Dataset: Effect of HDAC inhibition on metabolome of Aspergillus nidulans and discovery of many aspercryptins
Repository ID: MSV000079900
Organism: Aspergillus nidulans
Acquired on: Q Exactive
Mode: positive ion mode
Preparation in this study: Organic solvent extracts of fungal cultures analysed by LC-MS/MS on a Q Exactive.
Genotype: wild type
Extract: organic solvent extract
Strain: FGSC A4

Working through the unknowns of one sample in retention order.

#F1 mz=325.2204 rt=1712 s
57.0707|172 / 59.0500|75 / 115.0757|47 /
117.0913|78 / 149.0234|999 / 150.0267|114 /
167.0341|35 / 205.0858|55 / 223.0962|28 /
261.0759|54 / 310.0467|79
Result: Tentatively Dipentyl phthalate, CCCCCOC(=O)c1ccccc1C(=O)OCCCCC or a related isomer (C18H26O4, [M+NH4]+). The selected precursor is its M+1 isotope peak.

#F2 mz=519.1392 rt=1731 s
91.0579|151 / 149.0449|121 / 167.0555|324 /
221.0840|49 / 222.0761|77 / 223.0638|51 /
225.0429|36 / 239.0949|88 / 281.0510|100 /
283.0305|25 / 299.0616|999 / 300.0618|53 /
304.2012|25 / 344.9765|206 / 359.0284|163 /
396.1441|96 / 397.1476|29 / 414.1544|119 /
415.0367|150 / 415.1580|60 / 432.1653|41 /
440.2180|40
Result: Reads as siloxane background ion.

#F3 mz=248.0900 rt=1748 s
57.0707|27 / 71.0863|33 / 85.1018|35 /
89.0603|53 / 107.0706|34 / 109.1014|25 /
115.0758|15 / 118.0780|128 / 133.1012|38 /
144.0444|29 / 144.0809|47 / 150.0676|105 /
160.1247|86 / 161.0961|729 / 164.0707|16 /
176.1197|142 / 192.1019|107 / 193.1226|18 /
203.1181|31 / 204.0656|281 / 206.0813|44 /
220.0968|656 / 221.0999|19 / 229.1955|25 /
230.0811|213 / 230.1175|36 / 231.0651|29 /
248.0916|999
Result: Neutral losses: H2O to 230.0811, CO to 220.0968. Fragments with one fitting formula: 144.0809 C10H10N+, 133.1012 C10H13+, 89.0603 C4H9O2+. No formula scored well. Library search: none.

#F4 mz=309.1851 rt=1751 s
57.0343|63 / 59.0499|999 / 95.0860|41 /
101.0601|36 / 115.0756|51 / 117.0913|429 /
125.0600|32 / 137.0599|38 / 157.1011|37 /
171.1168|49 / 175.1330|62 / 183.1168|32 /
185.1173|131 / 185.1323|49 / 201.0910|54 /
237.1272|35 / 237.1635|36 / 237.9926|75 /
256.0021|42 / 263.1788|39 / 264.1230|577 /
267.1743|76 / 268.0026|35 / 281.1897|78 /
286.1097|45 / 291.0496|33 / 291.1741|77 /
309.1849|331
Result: Best ion formula, uncertain: C21H25O2+.
Peak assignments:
- 309.1849 precursor
- 291.1741 C21H23O+ (loss of H2O)
- 281.1897 C20H25O+ (loss of CO)
- 267.1743 C19H23O+ (loss of C2H2O)
- 201.0910 C13H13O2+
- 185.1323 C14H17+
- 171.1168 C13H15+
- 117.0913 C6H13O2+
- 115.0756 C6H11O2+
- 95.0860 C7H11+
- 59.0499 C3H7O+
- 57.0343 C3H5O+

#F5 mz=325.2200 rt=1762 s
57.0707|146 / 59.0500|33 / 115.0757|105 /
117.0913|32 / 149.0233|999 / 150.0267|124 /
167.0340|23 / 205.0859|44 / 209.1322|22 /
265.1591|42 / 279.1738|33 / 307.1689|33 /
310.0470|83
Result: Best ion formula, uncertain: C18H30NO4+. The selected precursor is its M+1 isotope peak.

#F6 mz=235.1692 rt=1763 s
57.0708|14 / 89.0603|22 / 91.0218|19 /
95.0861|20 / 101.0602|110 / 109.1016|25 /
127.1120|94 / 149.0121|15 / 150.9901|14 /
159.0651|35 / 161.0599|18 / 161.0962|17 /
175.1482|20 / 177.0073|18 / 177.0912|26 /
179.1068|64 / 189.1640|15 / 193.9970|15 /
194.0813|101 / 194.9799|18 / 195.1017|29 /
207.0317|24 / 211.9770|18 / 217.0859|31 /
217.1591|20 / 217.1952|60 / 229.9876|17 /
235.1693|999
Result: C15H23O2+; most likely C15H22O2 as [M+H]+. No structure assigned.
Peak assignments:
- 235.1693 precursor
- 217.1591 C15H21O+ (loss of H2O)
- 189.1640 C14H21+ (loss of CH2O2)
- 179.1068 C11H15O2+ (loss of C4H8)
- 177.0912 C11H13O2+ (loss of C4H10)
- 175.1482 C13H19+ (loss of C2H4O2)
- 161.0962 C11H13O+ (loss of C4H10O)
- 127.1120 C8H15O+
- 109.1016 C8H13+
- 101.0602 C5H9O2+
- 95.0861 C7H11+
- 57.0708 C4H9+

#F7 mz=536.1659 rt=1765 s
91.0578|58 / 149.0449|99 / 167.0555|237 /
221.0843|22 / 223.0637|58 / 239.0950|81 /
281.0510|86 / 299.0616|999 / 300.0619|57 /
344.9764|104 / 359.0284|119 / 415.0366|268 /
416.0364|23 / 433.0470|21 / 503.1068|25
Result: Reads as siloxane background ion.

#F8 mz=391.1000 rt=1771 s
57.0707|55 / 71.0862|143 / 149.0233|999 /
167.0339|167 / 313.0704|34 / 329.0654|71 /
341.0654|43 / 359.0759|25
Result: Tentative formulas, best first: C17H20NaO9+, score 0.77; C14H24KO10+, score 0.08. If right, neutral C17H20O9, [M+Na]+. Under C17H20NaO9+: fragment formulas: 167.0339 C8H7O4+, 149.0233 C8H5O3+, 71.0862 C5H11+, 57.0707 C4H9+. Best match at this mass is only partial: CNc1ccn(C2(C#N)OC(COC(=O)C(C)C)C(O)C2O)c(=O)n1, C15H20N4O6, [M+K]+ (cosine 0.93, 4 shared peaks).

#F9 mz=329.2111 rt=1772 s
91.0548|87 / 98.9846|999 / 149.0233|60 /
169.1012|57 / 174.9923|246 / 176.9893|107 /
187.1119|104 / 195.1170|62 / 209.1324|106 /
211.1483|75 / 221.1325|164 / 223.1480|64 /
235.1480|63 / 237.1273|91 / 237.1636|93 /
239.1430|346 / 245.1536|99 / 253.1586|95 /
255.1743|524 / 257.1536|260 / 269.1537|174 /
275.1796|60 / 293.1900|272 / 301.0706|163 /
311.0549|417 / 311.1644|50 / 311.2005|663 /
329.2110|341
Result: The ion is C21H29O3+.
Peak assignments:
- 329.2110 precursor
- 311.2005 C21H27O2+ (loss of H2O)
- 293.1900 C21H25O+ (loss of 2 H2O)
- 275.1796 C21H23+ (loss of 3 H2O)
- 269.1537 C18H21O2+ (loss of C3H8O)
- 257.1536 C17H21O2+ (loss of C4H8O)
- 255.1743 C18H23O+ (loss of C3H6O2)
- 253.1586 C18H21O+ (loss of C3H8O2)
- 245.1536 C16H21O2+ (loss of C5H8O)
- 239.1430 C17H19O+ (loss of C4H10O2)
- 237.1636 C18H21+ (loss of C3H8O3)
- 235.1480 C18H19+ (loss of C3H10O3)
- 223.1480 C17H19+
- 211.1483 C16H19+
- 209.1324 C16H17+
- 195.1170 C15H15+
- 187.1119 C13H15O+
- 169.1012 C13H13+
- 149.0233 C8H5O3+
- 91.0548 C7H7+

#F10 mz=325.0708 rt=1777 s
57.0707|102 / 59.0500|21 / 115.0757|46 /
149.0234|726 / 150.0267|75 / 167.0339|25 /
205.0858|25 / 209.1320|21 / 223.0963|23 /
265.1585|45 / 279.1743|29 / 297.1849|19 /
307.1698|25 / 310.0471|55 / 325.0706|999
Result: Fragments with one fitting formula: 115.0757 C6H11O2+, 57.0707 C4H9+. Tentative formulas, best first: C18H13O6+, score 0.90. If right, neutral C18H12O6, [M+H]+. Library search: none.

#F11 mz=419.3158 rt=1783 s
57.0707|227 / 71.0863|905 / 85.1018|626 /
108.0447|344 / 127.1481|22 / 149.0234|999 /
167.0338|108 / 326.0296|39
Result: C26H43O4+; most likely C26H42O4 as [M+H]+. No structure assigned. Likely class: Benzene and substituted derivatives.
Ranked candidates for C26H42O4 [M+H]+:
- Diisononyl phthalate, CC(C)CCCCCCOC(=O)c1ccccc1C(=O)OCCCCCCC(C)C: 30%
- Bis(3,5,5-trimethylhexyl) phthalate, CC(CCOC(=O)c1ccccc1C(=O)OCCC(C)CC(C)(C)C)CC(C)(C)C: 5%
- bis(2,4-dimethylheptyl) benzene-1,2-dicarboxylate, CCCC(C)CC(C)COC(=O)c1ccccc1C(=O)OCC(C)CC(C)CCC: 3%
- something else: 62%
Peak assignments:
- 167.0338 C8H7O4+
- 149.0234 C8H5O3+
- 85.1018 C6H13+
- 71.0863 C5H11+
- 57.0707 C4H9+

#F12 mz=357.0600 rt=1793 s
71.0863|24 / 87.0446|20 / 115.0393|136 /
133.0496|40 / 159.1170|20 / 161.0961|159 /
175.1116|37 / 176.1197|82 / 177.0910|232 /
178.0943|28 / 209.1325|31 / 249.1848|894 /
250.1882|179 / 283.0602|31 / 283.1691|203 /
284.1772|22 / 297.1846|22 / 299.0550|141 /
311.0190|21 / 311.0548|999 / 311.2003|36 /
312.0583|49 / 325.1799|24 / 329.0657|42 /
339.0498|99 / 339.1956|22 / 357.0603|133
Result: C18H13O8+; most likely C18H12O8 as [M+H]+. No structure assigned.

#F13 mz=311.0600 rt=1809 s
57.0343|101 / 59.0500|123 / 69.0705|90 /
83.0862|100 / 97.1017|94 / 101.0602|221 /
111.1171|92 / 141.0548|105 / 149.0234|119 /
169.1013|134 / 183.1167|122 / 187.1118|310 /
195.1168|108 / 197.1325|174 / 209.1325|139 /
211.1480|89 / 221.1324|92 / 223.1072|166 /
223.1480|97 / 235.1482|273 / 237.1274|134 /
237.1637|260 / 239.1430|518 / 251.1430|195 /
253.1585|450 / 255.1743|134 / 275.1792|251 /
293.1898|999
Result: Fragments with one fitting formula: 169.1013 C13H13+, 141.0548 C7H9O3+, 101.0602 C5H9O2+, 97.1017 C7H13+, 83.0862 C6H11+, 69.0705 C5H9+, 59.0500 C3H7O+, 57.0343 C3H5O+. No formula scored well. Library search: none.

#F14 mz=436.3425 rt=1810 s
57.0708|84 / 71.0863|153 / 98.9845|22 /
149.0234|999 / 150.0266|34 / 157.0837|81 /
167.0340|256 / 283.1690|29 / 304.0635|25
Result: C26H46NO4+; most likely C26H42O4 as [M+NH4]+. No structure assigned.
Ranked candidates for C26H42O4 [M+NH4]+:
- Dinonyl phthalate, CCCCCCCCCOC(=O)c1ccccc1C(=O)OCCCCCCCCC: 11%
- Octyl decyl phthalate, CCCCCCCCCCOC(=O)c1ccccc1C(=O)OCCCCCCCC: 5%
- 1-O-heptyl 2-O-undecyl benzene-1,2-dicarboxylate, CCCCCCCCCCCOC(=O)c1ccccc1C(=O)OCCCCCCC: 4%
- bis(2-ethylheptyl) benzene-1,2-dicarboxylate, CCCCCC(CC)COC(=O)c1ccccc1C(=O)OCC(CC)CCCCC: 3%
- something else: 77%
Peak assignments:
- 167.0340 C8H7O4+
- 149.0234 C8H5O3+
- 71.0863 C5H11+
- 57.0708 C4H9+

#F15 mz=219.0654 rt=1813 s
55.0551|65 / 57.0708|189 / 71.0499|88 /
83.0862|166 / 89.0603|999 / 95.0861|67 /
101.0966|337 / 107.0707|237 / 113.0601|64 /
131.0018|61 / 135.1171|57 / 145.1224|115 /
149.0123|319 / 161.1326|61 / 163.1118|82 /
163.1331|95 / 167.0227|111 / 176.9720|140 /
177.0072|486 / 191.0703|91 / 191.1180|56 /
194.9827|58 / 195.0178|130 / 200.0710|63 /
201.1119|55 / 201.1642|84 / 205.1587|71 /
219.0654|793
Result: Best ion formula, uncertain: C12H11O4+.

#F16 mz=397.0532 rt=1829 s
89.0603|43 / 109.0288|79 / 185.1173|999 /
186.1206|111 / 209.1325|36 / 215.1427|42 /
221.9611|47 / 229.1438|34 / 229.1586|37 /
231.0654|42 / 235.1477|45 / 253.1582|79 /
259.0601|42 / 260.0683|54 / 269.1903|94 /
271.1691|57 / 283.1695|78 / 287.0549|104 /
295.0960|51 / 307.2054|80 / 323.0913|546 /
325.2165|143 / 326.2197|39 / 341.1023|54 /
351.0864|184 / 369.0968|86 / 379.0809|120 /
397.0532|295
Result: The ion is C18H14NaO9+. This ion alone may not settle the call. Much of the strong signal is not assigned to this ion.

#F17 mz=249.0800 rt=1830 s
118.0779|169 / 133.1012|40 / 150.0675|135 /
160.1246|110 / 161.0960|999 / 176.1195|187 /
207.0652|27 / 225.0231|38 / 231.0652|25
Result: Tentative formulas, best first: C13H14ClN2O+, score 0.15. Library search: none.

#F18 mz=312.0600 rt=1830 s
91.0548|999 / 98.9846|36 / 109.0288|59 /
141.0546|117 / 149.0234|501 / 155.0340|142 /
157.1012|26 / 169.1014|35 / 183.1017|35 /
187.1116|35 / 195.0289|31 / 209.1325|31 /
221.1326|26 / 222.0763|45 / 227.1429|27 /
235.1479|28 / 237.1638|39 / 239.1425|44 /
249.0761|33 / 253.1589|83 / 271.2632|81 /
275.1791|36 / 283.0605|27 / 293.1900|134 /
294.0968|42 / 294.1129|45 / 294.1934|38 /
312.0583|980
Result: Fragments with one fitting formula: 109.0288 C6H5O2+, 91.0548 C7H7+. Often a marker: 91.0548 (benzyl or tropylium); isomers are possible. No formula scored well. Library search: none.

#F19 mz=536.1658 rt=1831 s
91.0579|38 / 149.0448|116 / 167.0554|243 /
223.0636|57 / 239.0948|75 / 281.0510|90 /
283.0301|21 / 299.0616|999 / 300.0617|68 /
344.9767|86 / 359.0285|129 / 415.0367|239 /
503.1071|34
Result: Reads as siloxane background ion.
